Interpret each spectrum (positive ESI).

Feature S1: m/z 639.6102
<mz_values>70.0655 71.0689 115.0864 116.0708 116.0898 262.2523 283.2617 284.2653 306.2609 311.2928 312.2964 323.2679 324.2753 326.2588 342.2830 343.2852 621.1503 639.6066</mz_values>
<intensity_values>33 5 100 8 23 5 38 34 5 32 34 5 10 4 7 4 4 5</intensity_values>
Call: Small ions: 116.0708 C5H10NO2+, 115.0864 C5H11N2O+, 70.0655 C4H8N+. Commonly read as 70.0655 (proline immonium), though other structures fit. Elutes at 1616 s.

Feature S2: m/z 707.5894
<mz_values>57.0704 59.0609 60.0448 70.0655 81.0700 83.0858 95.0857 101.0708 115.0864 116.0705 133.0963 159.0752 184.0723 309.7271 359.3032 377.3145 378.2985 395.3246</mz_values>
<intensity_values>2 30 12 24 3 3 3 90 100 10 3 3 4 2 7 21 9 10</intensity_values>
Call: Small ions: 116.0705 C5H10NO2+, 115.0864 C5H11N2O+, 101.0708 C4H9N2O+, 70.0655 C4H8N+, 60.0448 C2H6NO+, 59.0609 C2H7N2+. Commonly read as 70.0655 (proline immonium), though other structures fit. Tentative formulas, best first: C42H79N2O6+ (score 0.47, explains 93%). Elutes at 1617 s.

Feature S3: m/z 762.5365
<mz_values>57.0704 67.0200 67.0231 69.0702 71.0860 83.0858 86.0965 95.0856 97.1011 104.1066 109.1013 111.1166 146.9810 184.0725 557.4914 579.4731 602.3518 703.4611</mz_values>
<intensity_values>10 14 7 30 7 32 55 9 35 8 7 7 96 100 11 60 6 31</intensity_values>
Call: Ion formula probably C42H78NNaO7P+. Confidence 0.85. Elutes at 1618 s.
Fragment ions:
  146.9810 C2H5NaO4P+
  111.1166 C8H15+
  109.1013 C8H13+
  104.1066 C5H14NO+
  97.1011 C7H13+
  95.0856 C7H11+
  86.0965 C5H12N+
  83.0858 C6H11+
  71.0860 C5H11+
  69.0702 C5H9+
  57.0704 C4H9+

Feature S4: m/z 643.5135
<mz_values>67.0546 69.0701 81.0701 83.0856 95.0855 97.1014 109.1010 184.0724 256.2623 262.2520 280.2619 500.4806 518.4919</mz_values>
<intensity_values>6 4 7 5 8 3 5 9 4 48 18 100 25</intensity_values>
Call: [M+H]+ of C36H71N2O5P; a weak lead is CCCCCCCCCC=CCCC=CC(O)C(COP(=O)(O)CCN)NC(=O)CCCCCCCCCCCCCCC or something close to it. Confidence 0.52. Elutes at 1619 s.
Possible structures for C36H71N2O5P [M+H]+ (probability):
  CCCCCCCCCC=CCCC=CC(O)C(COP(=O)(O)CCN)NC(=O)CCCCCCCCCCCCCCC, p=28%
  not listed, p=72%
Fragment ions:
  518.4919 C34H64NO2+
  500.4806 C34H62NO+
  280.2619 C18H34NO+
  262.2520 C18H32N+
  184.0724 C5H15NO4P+
  109.1010 C8H13+
  95.0855 C7H11+
  83.0856 C6H11+
  81.0701 C6H9+
  69.0701 C5H9+
  67.0546 C5H7+

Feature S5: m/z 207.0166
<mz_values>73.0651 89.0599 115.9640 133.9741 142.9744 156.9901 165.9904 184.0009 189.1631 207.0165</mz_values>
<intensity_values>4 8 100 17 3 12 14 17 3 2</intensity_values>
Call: Likely inorganic or metal-containing ion. Confidence 0.80. Elutes at 1620 s.

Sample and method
Organism: Pseudovibrio ascidiaceicola
MS platform: Q Exactive Plus
Preparation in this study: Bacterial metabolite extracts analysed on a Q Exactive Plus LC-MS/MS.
Setting: Wadden Sea isolate
Material: bacterial metabolite extract
Project: microbeMASST submission MPI Bremen
Keywords: Bacteria, Metabolite extract
